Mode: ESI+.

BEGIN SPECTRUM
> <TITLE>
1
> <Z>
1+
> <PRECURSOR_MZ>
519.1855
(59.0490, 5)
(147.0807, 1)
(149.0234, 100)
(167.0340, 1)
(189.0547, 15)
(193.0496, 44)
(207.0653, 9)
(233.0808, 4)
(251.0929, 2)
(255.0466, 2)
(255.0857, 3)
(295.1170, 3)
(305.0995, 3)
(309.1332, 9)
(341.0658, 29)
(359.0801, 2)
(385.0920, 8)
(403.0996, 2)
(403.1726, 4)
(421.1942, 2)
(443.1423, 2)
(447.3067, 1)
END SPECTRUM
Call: Ion formula probably C26H31O11+. Retention 13.9 min.

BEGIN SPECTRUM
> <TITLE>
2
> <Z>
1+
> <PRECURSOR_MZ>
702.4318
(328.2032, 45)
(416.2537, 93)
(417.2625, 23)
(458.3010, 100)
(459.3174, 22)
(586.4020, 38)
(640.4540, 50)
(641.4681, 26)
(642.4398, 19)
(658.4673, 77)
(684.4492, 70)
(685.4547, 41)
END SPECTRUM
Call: Ion formula probably C38H60N3O9+. A better scan would help confirm this. Retention 13.6 min.

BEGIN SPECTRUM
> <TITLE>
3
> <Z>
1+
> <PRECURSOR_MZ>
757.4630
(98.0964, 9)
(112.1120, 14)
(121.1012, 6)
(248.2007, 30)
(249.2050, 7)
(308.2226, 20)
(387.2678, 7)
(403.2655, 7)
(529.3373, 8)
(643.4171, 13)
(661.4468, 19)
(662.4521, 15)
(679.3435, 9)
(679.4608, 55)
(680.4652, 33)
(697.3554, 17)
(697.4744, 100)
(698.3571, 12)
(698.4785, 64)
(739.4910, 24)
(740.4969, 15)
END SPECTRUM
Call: Ion formula probably C42H65N2O10+. A better scan would help confirm this. Retention 13.7 min.

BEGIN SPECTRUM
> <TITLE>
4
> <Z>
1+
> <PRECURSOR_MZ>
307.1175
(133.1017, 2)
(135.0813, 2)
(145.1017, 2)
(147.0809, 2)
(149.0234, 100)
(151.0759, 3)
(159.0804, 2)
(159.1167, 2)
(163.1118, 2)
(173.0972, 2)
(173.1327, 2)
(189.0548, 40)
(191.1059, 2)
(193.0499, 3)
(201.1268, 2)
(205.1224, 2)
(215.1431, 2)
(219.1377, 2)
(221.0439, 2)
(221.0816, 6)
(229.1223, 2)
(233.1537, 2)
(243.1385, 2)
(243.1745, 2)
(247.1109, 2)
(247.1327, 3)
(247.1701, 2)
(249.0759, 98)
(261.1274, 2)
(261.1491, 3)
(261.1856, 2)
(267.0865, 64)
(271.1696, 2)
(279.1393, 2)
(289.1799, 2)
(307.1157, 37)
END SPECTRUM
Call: Ion formula probably C16H19O6+. Retention 13.2 min.

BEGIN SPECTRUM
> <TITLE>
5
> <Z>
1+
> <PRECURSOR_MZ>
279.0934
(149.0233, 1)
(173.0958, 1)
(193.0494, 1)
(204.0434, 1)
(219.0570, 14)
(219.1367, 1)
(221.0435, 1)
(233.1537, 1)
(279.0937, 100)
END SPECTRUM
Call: Ion formula C18H16OP+; adduct and structure open. Retention 13.5 min.

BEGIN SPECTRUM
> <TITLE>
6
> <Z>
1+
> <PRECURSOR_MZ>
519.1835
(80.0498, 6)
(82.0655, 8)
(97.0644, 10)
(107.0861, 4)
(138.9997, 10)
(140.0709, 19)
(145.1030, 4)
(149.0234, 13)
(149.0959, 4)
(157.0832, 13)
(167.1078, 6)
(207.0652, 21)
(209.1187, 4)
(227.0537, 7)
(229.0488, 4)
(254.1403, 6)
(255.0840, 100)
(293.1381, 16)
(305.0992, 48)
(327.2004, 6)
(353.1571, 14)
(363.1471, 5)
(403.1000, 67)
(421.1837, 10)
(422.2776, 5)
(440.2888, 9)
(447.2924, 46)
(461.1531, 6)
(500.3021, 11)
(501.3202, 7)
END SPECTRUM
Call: Ion C24H32NaO11+, likely [M+Na]+ of C24H32O11; structure open. Class: Carboxylic acids and derivatives. A better scan would help confirm this. Retention 13.3 min.

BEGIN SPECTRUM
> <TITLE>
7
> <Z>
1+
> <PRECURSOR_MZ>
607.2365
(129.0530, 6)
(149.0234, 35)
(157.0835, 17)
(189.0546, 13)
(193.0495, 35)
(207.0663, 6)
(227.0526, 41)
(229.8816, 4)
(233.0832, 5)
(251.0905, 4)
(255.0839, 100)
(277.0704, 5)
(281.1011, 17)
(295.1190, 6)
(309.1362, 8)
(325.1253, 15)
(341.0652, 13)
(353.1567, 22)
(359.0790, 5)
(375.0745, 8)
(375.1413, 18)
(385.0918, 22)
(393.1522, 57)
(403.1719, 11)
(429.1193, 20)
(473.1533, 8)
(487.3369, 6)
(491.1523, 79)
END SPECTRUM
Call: Ion C28H40NaO13+, likely [M+Na]+ of C28H40O13; structure open. Retention 13.7 min.

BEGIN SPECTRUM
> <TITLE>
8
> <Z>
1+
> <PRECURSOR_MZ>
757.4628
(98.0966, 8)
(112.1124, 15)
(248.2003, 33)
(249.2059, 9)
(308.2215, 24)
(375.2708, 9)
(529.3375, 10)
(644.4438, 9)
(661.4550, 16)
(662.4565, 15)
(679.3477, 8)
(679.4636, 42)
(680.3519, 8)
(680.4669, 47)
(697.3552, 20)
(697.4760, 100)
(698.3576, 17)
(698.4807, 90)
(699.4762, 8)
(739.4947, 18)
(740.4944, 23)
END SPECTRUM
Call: Ion formula probably C42H65N2O10+. A better scan would help confirm this. Retention 13.7 min.

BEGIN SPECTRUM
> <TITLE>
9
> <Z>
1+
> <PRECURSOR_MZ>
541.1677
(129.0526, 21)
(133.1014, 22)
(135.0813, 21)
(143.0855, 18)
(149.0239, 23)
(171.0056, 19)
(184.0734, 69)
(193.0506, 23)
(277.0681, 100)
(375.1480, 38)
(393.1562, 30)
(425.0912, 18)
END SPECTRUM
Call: Low-mass fragments fit 143.0855 C11H11+, 133.1014 C10H13+. Retention 13.7 min.

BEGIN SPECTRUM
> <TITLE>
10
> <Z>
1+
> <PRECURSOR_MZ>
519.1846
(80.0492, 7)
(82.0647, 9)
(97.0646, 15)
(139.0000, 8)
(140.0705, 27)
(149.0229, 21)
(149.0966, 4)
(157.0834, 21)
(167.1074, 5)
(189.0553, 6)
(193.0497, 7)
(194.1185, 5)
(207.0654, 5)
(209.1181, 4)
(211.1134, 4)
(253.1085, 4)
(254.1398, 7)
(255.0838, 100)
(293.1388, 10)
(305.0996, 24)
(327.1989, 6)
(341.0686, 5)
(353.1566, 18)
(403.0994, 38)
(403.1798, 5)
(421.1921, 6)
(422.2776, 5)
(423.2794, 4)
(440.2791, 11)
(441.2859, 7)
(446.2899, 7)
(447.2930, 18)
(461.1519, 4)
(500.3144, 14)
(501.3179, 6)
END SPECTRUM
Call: Ion C24H32NaO11+, likely [M+Na]+ of C24H32O11; structure open. A better scan would help confirm this. Retention 13.5 min.

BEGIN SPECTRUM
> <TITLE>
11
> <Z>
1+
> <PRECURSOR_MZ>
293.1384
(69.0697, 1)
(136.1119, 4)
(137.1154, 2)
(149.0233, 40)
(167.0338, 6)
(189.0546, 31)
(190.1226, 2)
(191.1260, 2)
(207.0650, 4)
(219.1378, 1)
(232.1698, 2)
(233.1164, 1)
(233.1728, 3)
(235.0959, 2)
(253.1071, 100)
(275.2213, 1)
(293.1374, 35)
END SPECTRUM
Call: Ion formula probably C16H21O5+. Retention 13.3 min.

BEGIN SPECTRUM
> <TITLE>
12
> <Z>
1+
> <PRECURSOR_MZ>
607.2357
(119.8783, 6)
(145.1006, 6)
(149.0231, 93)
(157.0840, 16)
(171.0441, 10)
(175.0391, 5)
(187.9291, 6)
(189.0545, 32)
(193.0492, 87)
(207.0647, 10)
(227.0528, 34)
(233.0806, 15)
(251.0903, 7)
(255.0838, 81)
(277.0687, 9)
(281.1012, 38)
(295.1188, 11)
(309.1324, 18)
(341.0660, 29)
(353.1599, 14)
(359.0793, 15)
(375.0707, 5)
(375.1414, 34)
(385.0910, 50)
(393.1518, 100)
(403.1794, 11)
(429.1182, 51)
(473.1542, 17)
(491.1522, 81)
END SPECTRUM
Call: Ion C28H40NaO13+, likely [M+Na]+ of C28H40O13; structure open. Retention 13.6 min.

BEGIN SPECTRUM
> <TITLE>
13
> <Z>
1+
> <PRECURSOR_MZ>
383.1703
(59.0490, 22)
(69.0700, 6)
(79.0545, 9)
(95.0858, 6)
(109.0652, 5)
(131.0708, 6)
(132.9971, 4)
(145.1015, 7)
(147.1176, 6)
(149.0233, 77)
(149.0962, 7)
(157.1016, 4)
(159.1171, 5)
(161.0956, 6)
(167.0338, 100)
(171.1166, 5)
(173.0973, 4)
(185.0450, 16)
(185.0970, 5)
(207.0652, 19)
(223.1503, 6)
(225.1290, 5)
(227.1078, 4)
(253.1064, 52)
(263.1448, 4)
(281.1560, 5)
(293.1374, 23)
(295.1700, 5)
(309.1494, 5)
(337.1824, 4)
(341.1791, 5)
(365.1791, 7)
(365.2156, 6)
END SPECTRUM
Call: Ion C19H27O8+, likely [M+H]+ of C19H26O8; structure open. Class: Benzene and substituted derivatives. Retention 13.3 min.

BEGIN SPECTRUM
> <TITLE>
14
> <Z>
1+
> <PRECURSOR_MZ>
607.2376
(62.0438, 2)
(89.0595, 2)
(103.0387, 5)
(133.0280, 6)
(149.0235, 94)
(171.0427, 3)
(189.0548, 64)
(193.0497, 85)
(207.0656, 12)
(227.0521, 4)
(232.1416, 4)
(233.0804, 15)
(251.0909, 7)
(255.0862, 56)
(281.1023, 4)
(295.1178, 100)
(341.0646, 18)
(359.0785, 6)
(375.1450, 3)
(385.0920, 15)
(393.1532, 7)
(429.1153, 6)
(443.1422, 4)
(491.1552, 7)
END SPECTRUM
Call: Ion formula probably C28H40NaO13+. A better scan would help confirm this. Retention 13.3 min.

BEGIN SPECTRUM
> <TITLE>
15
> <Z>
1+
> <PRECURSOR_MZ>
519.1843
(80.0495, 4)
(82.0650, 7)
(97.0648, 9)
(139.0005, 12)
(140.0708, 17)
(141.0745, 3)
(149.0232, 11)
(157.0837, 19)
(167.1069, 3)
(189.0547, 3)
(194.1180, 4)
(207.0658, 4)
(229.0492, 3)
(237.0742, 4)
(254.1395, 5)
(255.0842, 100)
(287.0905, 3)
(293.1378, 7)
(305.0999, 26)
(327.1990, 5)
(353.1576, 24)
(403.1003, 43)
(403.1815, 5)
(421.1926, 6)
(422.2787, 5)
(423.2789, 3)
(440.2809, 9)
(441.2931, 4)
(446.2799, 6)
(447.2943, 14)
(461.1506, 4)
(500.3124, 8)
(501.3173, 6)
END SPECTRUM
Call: Ion C24H32NaO11+, likely [M+Na]+ of C24H32O11; structure open. A better scan would help confirm this. Retention 13.5 min.

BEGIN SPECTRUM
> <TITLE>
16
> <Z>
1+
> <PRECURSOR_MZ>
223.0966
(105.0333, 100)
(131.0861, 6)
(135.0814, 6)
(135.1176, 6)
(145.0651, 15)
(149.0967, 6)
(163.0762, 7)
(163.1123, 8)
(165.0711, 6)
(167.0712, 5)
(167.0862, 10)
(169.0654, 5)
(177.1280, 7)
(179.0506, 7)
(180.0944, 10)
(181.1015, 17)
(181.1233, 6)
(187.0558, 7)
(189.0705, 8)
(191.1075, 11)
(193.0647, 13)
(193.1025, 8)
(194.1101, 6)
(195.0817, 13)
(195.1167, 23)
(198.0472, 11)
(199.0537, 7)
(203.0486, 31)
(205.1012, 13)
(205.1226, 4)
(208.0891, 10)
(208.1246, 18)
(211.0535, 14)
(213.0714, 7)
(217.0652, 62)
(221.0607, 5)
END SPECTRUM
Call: Ion formula C12H15O4+; adduct and structure open. A better scan would help confirm this. Retention 13.9 min.

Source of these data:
Source given for the study: environmental samples
Instrument: Q Exactive
Preparation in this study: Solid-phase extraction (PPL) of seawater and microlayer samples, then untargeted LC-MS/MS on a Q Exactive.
Sample: extract: solid-phase extraction (PPL); setting: seaspray mesocosm; material: total organic matter
Project: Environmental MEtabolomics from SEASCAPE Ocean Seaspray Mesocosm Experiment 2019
